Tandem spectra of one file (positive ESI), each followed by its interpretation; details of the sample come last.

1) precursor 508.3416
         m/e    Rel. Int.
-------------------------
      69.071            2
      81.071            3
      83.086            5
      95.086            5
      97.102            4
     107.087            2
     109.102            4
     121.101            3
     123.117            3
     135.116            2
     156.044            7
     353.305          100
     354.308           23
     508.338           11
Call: Best ion formula, uncertain: C25H51NO7P+. Likely class: Glycerophospholipids. (p = 0.80). Retention time: 753 s.
Peak assignments: m/z 508.338 C25H51NO7P+ (precursor); m/z 353.305 C22H41O3+ loss of C3H10NO4P; m/z 95.086 C7H11+; m/z 83.086 C6H11+

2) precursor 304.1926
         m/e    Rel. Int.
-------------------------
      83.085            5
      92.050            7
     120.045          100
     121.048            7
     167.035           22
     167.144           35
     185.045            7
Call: Best ion formula, uncertain: C18H26NO3+. Likely class: Benzene and substituted derivatives. (p = 0.73). Retention time: 792 s.
Peak assignments: m/z 167.144 C11H19O+ loss of C7H7NO2; m/z 120.045 C7H6NO+ loss of C11H20O2; m/z 92.050 C6H6N+; m/z 83.085 C6H11+

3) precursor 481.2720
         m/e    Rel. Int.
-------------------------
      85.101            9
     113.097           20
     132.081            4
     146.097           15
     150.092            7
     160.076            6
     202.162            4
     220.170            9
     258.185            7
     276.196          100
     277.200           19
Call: Best ion formula, uncertain: C28H37N2O5+. (p = 0.83). Retention time: 809 s.
Peak assignments: m/z 276.196 C17H26NO2+; m/z 258.185 C17H24NO+; m/z 220.170 C14H22NO+; m/z 202.162 C14H20N+; m/z 160.076 C10H10NO+; m/z 150.092 C9H12NO+; m/z 146.097 C10H12N+; m/z 132.081 C9H10N+; m/z 113.097 C7H13O+; m/z 85.101 C6H13+

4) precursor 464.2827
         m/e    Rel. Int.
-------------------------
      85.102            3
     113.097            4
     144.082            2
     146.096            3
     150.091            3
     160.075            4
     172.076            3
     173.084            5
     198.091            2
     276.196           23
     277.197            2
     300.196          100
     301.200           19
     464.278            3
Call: Candidate ion formulas, none certain: C26H42NO4S+, score 0.33. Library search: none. Retention time: 825 s.

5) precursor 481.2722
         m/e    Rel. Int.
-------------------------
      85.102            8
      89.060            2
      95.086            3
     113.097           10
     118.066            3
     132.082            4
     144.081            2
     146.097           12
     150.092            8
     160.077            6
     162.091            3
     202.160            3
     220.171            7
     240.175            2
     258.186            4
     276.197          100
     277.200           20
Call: Best ion formula, uncertain: C28H37N2O5+. (p = 0.83). Retention time: 832 s.
Peak assignments: m/z 276.197 C17H26NO2+; m/z 258.186 C17H24NO+; m/z 220.171 C14H22NO+; m/z 160.077 C10H10NO+; m/z 150.092 C9H12NO+; m/z 146.097 C10H12N+; m/z 113.097 C7H13O+; m/z 85.102 C6H13+

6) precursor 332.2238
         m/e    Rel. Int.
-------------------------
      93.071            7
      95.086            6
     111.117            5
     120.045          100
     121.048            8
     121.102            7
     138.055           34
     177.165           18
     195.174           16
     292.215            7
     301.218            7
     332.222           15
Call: Best ion formula, uncertain: C20H30NO3+. Likely class: Benzene and substituted derivatives. (p = 0.89). Retention time: 837 s.
Peak assignments: m/z 332.222 C20H30NO3+ (precursor); m/z 195.174 C13H23O+ loss of C7H7NO2; m/z 177.165 C13H21+ loss of C7H9NO3; m/z 138.055 C7H8NO2+ loss of C13H22O; m/z 121.102 C9H13+; m/z 120.045 C7H6NO+; m/z 111.117 C8H15+; m/z 95.086 C7H11+; m/z 93.071 C7H9+

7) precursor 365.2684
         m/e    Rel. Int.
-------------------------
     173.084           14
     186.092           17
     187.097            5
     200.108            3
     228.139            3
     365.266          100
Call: Ion formula C20H38NaO4+; adduct and structure open. This ion alone may not settle the call. Retention time: 867 s.

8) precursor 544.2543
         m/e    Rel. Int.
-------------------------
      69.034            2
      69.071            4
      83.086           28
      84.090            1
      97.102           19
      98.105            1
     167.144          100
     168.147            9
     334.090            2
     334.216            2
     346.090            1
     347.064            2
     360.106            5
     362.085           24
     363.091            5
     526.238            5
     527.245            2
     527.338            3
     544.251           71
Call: Small ions: 97.102 C7H13+, 83.086 C6H11+. No formula scored well. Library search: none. Retention time: 945 s.

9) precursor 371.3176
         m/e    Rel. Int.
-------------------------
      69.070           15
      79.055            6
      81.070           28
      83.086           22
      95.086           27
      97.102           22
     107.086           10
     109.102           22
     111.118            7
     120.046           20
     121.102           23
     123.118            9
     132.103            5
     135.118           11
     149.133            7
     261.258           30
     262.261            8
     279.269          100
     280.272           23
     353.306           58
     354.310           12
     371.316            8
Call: Tentatively the lipid MG 19:1 (C22H42O4, [M+H]+). (p = 0.61). Retention time: 945 s.
Peak assignments: m/z 371.316 C22H43O4+ (precursor); m/z 353.306 C22H41O3+ loss of H2O; m/z 279.269 C19H35O+ loss of C3H8O3; m/z 261.258 C19H33+ loss of C3H10O4; m/z 149.133 C11H17+; m/z 135.118 C10H15+; m/z 123.118 C9H15+; m/z 121.102 C9H13+; m/z 111.118 C8H15+; m/z 109.102 C8H13+; m/z 107.086 C8H11+; m/z 97.102 C7H13+; m/z 95.086 C7H11+; m/z 83.086 C6H11+; m/z 81.070 C6H9+; m/z 79.055 C6H7+; m/z 69.070 C5H9+

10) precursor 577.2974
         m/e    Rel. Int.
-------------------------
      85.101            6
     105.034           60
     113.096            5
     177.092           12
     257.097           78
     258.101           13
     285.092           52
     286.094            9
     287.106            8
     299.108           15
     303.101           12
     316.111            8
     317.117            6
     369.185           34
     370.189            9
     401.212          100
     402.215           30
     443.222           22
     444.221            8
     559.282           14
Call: Precursor loses H2O to 559.282. Small ions: 85.101 C6H13+. No formula scored well. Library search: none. Retention time: 958 s.

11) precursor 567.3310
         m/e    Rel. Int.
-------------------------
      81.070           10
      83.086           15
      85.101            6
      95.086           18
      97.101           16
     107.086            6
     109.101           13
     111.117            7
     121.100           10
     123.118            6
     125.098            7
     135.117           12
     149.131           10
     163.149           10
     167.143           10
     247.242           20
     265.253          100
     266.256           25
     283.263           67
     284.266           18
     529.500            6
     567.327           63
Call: Small ions: 125.098 C8H13O+, 123.118 C9H15+, 111.117 C8H15+, 97.101 C7H13+, 85.101 C6H13+, 83.086 C6H11+, 81.070 C6H9+. Candidate ion formulas, none certain: C27H52O10P+, score 0.12; C34H47O7+, score 0.11. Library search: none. Retention time: 968 s.

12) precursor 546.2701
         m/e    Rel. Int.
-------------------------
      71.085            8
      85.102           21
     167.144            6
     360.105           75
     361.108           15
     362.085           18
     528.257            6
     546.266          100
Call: Small ions: 85.102 C6H13+, 71.085 C5H11+. Candidate ion formulas, none certain: C36H36NO4+, score 0.18. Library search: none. Retention time: 973 s.

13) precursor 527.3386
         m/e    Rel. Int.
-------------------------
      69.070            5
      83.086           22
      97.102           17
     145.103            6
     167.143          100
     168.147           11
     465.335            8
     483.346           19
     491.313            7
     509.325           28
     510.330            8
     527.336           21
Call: Ion C32H47O6+, likely [M+H]+ of C32H46O6; structure open. (p = 0.75). Retention time: 982 s.
Peak assignments: m/z 527.336 C32H47O6+ (precursor); m/z 509.325 C32H45O5+ loss of H2O; m/z 491.313 C32H43O4+ loss of 2 H2O; m/z 483.346 C31H47O4+ loss of CO2; m/z 465.335 C31H45O3+ loss of CH2O3; m/z 167.143 C11H19O+; m/z 145.103 C11H13+; m/z 97.102 C7H13+; m/z 83.086 C6H11+; m/z 69.070 C5H9+

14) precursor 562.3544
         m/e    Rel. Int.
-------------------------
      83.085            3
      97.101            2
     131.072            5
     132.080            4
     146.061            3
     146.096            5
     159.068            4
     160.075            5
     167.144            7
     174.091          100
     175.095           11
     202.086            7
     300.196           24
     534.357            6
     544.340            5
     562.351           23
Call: Candidate ion formulas, none certain: C35H48NO5+, score 0.81; C30H48N3O7+, score 0.08. Under C35H48NO5+: peaks explained: 544.340 C35H46NO4+, 534.357 C34H48NO4+, 300.196 C19H26NO2+, 202.086 C12H12NO2+, 174.091 C11H12NO+, 167.144 C11H19O+, 160.075 C10H10NO+, 146.096 C10H12N+. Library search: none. Retention time: 1057 s.

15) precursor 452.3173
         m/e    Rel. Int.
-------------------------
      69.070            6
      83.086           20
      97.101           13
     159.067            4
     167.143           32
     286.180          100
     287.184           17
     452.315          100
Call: Small ions: 97.101 C7H13+, 83.086 C6H11+, 69.070 C5H9+. Candidate ion formulas, none certain: C22H47NO6P+, score 0.22. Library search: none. Retention time: 1068 s.

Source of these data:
Sample origin: Burkholderia
Mass spectrometer: impact
Preparation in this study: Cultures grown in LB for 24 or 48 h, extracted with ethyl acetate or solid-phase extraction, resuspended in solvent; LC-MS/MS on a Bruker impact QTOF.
Extract: ethyl acetate
Strain: Burkholderia multivorans CF-1
Time: 24 h
Medium: LB
Dataset: Burkholderia trimethoprim LB
